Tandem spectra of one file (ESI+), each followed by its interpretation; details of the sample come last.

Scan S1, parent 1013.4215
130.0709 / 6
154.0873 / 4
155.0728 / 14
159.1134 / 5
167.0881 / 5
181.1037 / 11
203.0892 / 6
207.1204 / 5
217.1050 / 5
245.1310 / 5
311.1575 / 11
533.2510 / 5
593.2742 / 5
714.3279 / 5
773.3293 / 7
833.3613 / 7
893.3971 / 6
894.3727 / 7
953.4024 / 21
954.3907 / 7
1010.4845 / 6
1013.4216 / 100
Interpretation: Tentative composition C46H70NaO23+. A better scan would help confirm this. Elutes at 313 s.

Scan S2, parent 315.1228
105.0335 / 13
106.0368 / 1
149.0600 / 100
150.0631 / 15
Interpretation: [M+H]+ of C18H18O5; best candidate, uncertain: Diethylene glycol dibenzoate, O=C(OCCOCCOC(=O)c1ccccc1)c1ccccc1. Estimated probability 0.62. Elutes at 315 s.
Chance of each structure for C18H18O5 [M+H]+: Diethylene glycol dibenzoate, O=C(OCCOCCOC(=O)c1ccccc1)c1ccccc1 62%; other 38%
Peaks: 105.0335 C7H5O+; 149.0600 C9H9O2+ loss of C9H10O3

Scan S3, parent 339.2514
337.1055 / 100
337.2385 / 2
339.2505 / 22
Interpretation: Tentative composition C18H36NaO4+. Some main peaks are unassigned, so the spectrum may be mixed. Elutes at 327 s.

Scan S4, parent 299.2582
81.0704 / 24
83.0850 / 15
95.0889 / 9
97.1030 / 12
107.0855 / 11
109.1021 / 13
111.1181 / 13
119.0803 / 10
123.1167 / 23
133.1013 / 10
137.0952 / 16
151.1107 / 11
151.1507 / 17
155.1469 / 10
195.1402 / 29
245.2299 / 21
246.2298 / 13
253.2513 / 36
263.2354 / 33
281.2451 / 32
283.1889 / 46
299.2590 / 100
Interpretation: Composition C18H35O3+; not identified further. Elutes at 328 s.

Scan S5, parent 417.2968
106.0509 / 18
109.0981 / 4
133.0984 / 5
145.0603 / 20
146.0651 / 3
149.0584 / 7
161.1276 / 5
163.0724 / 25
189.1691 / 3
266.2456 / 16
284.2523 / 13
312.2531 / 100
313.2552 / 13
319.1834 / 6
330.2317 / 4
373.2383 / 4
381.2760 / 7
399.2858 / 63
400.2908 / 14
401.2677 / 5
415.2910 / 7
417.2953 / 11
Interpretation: Tentative composition C21H41N2O6+. A better scan would help confirm this. Estimated probability 0.81. Elutes at 329 s.
Peaks: 145.0603 C5H9N2O3+; 161.1276 C7H17N2O2+; 312.2531 C18H34NO3+ loss of C3H7NO3; 399.2858 C21H39N2O5+ loss of H2O

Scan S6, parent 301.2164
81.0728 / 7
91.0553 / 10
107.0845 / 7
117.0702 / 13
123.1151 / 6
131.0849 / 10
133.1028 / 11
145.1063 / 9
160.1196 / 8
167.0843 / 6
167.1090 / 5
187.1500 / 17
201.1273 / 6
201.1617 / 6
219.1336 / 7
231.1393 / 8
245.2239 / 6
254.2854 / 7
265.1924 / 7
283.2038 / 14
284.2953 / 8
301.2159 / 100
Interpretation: Composition C20H29O2+; not identified further. Elutes at 329 s.

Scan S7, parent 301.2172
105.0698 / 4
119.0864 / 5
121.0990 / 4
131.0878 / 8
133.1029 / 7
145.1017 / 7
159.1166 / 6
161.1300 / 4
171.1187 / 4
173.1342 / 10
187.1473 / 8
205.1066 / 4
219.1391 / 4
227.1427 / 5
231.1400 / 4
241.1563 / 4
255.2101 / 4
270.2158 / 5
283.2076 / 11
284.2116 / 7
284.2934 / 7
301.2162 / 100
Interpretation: Composition C20H29O2+; not identified further. Elutes at 330 s.

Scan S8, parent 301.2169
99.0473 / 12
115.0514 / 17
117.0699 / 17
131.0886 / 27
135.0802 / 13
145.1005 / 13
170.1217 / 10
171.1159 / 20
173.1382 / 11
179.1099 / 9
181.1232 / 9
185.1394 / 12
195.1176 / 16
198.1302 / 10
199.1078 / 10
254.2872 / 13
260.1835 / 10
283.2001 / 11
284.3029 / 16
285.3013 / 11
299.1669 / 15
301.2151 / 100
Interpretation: Composition C20H29O2+; not identified further. A better scan would help confirm this. Some main peaks are unassigned, so the spectrum may be mixed. Elutes at 332 s.

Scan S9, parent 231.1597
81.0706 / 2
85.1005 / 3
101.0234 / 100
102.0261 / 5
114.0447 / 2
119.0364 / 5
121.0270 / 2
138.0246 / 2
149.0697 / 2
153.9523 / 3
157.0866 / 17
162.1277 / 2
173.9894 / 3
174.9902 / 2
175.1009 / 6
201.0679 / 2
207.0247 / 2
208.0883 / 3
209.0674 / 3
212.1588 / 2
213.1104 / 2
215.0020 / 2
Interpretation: [M+H]+ of C12H22O4; best candidate, uncertain: Dibutyl succinate, CCCCOC(=O)CCC(=O)OCCCC. A better scan would help confirm this. Estimated probability 0.69. Elutes at 332 s.
Chance of each structure for C12H22O4 [M+H]+: Dibutyl succinate, CCCCOC(=O)CCC(=O)OCCCC 69%; Diisobutyl succinate, CC(C)COC(=O)CCC(=O)OCC(C)C 4%; other 27%
Peaks: 101.0234 C4H5O3+ loss of C8H18O; 157.0866 C8H13O3+ loss of C4H10O

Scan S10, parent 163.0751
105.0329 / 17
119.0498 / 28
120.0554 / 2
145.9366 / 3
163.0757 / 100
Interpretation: Ion C10H11O2+, likely [M+H]+ of C10H10O2; structure open. Estimated probability 0.70. Elutes at 335 s.
Peaks: 105.0329 C7H5O+ loss of C3H6O; 119.0498 C8H7O+ loss of C2H4O; 163.0757 precursor

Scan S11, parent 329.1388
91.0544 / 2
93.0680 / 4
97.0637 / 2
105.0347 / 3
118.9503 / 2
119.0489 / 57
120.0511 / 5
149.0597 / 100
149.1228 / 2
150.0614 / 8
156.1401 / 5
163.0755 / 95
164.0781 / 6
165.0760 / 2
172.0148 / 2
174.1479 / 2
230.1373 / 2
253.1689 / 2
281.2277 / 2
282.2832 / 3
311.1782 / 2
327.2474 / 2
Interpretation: [M+H]+ of C19H20O5; best candidate, uncertain: 2-(2-benzoyloxyethoxy)ethyl 4-methylbenzoate, Cc1ccc(C(=O)OCCOCCOC(=O)c2ccccc2)cc1. Likely class: Benzene and substituted derivatives. Estimated probability 0.60. Elutes at 336 s.
Chance of each structure for C19H20O5 [M+H]+: 2-(2-benzoyloxyethoxy)ethyl 4-methylbenzoate, Cc1ccc(C(=O)OCCOCCOC(=O)c2ccccc2)cc1 60%; other 40%
Peaks: 119.0489 C8H7O+; 149.0597 C9H9O2+ loss of C10H12O3; 163.0755 C10H11O2+ loss of C9H10O3

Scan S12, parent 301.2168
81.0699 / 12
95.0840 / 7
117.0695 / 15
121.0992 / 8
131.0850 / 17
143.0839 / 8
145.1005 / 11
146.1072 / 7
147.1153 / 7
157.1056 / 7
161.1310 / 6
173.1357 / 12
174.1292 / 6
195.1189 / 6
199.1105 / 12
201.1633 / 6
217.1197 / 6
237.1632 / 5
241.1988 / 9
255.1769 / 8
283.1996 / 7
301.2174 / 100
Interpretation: Composition C20H29O2+; not identified further. Elutes at 337 s.

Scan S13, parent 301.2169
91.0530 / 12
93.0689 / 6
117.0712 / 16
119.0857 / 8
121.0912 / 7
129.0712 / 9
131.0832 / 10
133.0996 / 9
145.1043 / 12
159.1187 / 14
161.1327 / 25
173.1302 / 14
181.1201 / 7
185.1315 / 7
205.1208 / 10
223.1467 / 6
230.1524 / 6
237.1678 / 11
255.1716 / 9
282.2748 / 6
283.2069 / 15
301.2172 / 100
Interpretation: Composition C20H29O2+; not identified further. Elutes at 337 s.

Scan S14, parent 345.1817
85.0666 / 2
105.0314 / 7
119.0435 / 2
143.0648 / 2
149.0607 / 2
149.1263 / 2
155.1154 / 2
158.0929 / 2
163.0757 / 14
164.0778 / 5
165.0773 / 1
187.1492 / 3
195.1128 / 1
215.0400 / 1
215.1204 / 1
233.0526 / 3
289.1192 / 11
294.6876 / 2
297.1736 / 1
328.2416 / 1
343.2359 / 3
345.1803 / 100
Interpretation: Composition C19H25N2O4+; not identified further. A better scan would help confirm this. Elutes at 340 s.

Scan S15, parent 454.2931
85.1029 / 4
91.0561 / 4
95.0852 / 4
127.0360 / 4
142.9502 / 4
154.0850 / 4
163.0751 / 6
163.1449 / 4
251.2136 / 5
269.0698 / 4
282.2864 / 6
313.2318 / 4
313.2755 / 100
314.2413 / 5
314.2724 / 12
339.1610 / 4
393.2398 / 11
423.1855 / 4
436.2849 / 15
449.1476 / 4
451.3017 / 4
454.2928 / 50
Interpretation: Composition C21H45NO7P+; not identified further. Elutes at 341 s.

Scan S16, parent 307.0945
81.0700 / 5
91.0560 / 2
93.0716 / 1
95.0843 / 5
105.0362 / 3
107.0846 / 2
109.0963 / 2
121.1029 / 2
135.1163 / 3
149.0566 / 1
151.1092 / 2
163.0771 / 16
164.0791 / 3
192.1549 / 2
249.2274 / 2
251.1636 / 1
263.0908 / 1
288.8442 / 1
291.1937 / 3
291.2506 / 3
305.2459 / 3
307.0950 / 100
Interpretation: Tentative composition C17H16NaO4+. A better scan would help confirm this. Elutes at 342 s.

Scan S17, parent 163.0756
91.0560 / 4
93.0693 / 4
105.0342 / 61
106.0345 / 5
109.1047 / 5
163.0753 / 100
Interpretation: Ion C10H11O2+, likely [M+H]+ of C10H10O2; structure open. Estimated probability 0.89. Elutes at 342 s.
Chance of each structure for C10H10O2 [M+H]+: Allyl benzoate, C=CCOC(=O)c1ccccc1 34%; Benzoylacetone, CC(=O)CC(=O)c1ccccc1 16%; 5-methylidene-4-oxatricyclo[5.2.1.02,6]dec-8-en-3-one, C=C1OC(=O)C2C3C=CC(C3)C12 10%; other 40%
Peaks: 93.0693 C7H9+ loss of C3H2O2; 105.0342 C7H5O+ loss of C3H6O; 163.0753 precursor

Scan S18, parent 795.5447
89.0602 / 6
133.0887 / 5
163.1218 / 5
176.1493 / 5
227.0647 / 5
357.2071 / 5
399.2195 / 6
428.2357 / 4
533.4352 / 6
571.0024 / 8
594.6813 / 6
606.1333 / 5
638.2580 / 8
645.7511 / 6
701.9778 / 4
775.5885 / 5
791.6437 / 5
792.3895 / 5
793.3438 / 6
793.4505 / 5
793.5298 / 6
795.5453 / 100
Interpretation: Tentative composition C39H80NaO14+. Another ion of the same compound would help confirm this. Elutes at 343 s.

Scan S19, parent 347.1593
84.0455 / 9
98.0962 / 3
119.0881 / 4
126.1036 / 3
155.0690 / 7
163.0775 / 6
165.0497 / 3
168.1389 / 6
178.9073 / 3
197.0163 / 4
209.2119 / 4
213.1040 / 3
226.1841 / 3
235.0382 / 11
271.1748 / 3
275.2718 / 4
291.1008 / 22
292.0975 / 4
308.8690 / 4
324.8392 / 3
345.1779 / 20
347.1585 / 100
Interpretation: Tentative composition C14H29NaO6P+. A better scan would help confirm this. Elutes at 344 s.

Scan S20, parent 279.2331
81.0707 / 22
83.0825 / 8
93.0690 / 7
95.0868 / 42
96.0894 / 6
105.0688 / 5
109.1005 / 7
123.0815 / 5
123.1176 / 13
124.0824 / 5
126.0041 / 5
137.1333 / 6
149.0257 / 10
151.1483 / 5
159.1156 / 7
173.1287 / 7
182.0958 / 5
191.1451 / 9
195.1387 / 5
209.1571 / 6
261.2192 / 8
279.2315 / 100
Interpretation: Tentative composition C18H31O2+. A better scan would help confirm this. Elutes at 345 s.

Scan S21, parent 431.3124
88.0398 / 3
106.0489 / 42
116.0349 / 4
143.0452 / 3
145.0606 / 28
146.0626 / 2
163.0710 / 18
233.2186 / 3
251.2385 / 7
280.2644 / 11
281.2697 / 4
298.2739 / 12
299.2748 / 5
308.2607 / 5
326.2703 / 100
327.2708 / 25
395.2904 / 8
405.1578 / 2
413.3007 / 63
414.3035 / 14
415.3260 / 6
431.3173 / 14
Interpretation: Ion C22H43N2O6+, likely [M+H]+ of C22H42N2O6; structure open. Likely class: Carboxylic acids and derivatives. Estimated probability 0.98. Elutes at 346 s.
Chance of each structure for C22H42N2O6 [M+H]+: N-3-hydroxy-13-methyl-hexadecanoyl glycyl-serine, CC(C)CCCCCCCCCCCC(O)CC(=O)NCC(=O)NC(CO)C(=O)O 46%; CCCCCCCCCCCCCCC(O)CC(=O)NCC(=O)NC(CO)C(=O)O (in silico) 4%; other 50%
Peaks: 106.0489 C3H8NO3+; 116.0349 C4H6NO3+; 145.0606 C5H9N2O3+; 163.0710 C5H11N2O4+; 298.2739 C18H36NO2+ loss of C4H7NO4; 395.2904 C22H39N2O4+ loss of 2 H2O; 413.3007 C22H41N2O5+ loss of H2O

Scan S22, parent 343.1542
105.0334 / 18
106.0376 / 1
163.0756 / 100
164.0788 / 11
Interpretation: [M+H]+ of C20H22O5; probably Di(propylene glycol) dibenzoate, CC(COCC(C)OC(=O)c1ccccc1)OC(=O)c1ccccc1 or a near isomer. Likely class: Benzene and substituted derivatives. Estimated probability 0.84. Elutes at 347 s.
Chance of each structure for C20H22O5 [M+H]+: Di(propylene glycol) dibenzoate, CC(COCC(C)OC(=O)c1ccccc1)OC(=O)c1ccccc1 34%; 2-(2-benzoyloxypropoxy)propyl benzoate, CC(COC(=O)c1ccccc1)OCC(C)OC(=O)c1ccccc1 11%; 3-(3-benzoyloxypropoxy)propyl benzoate, O=C(OCCCOCCCOC(=O)c1ccccc1)c1ccccc1 10%; 2-(1-benzoyloxypropan-2-yloxy)propyl benzoate, CC(COC(=O)c1ccccc1)OC(C)COC(=O)c1ccccc1 9%; other 36%
Peaks: 105.0334 C7H5O+; 163.0756 C10H11O2+ loss of C10H12O3

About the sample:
Sample origin: Homo sapiens
Mass spectrometer: maXis
Material: feces
Data set: Danone fermentation study
Keywords: fecal, fermentation, fermented foods
MassIVE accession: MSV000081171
